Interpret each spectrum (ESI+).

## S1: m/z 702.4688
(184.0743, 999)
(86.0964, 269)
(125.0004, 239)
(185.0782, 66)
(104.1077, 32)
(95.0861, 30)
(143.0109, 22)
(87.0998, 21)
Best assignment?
Ion formula probably C37H69NO9P+. tR 232 s.
Peak assignments: 86.0964 = C5H12N+

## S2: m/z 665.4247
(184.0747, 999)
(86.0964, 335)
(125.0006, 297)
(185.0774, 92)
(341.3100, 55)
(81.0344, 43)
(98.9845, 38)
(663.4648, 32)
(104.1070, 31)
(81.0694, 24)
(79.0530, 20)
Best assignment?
Ion formula probably C33H63NO10P+. tR 205 s.

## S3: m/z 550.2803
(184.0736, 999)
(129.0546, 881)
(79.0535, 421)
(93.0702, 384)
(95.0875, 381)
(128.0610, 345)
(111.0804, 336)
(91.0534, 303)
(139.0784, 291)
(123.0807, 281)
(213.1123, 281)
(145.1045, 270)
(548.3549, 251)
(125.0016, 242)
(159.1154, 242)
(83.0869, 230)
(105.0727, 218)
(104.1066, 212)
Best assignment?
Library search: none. No confident formula. Small ions: 104.1066 C5H14NO+, 93.0702 C7H9+, 83.0869 C6H11+. Often a marker: 104.1066 (choline); isomers are possible. tR 164 s.

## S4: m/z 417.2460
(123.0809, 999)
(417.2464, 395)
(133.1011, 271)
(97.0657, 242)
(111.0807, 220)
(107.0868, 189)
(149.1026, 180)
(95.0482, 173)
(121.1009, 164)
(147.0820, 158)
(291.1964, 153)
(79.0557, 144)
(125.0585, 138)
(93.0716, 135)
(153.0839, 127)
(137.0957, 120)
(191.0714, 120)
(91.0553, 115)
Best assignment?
Ion formula probably C21H37O8+. A better scan would help confirm this. Estimated probability 0.77. tR 154 s.
Peak assignments: 79.0557 = C6H7+; 91.0553 = C7H7+; 95.0482 = C6H7O+; 97.0657 = C6H9O+; 107.0868 = C8H11+; 111.0807 = C7H11O+; 121.1009 = C9H13+; 123.0809 = C8H11O+; 125.0585 = C7H9O2+; 133.1011 = C10H13+; 137.0957 = C9H13O+; 147.0820 = C10H11O+; 191.0714 = C11H11O3+; 291.1964 = C18H27O3+; 417.2464 = C21H37O8+ precursor

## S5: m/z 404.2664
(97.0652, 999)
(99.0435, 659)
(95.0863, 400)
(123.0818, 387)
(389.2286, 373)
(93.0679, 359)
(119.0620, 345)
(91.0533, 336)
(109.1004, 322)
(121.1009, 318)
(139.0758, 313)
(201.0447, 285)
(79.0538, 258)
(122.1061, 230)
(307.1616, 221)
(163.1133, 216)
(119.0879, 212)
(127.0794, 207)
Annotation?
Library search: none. No confident formula. Small ions: 123.0818 C8H11O+, 95.0863 C7H11+. tR 157 s.

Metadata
Sample origin: Mus musculus
Mass spectrometer: maXis
Preparation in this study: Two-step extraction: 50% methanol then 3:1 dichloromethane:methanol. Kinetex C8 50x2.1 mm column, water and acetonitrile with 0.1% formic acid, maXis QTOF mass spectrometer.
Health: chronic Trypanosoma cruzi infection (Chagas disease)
Material: heart tissue
Dataset: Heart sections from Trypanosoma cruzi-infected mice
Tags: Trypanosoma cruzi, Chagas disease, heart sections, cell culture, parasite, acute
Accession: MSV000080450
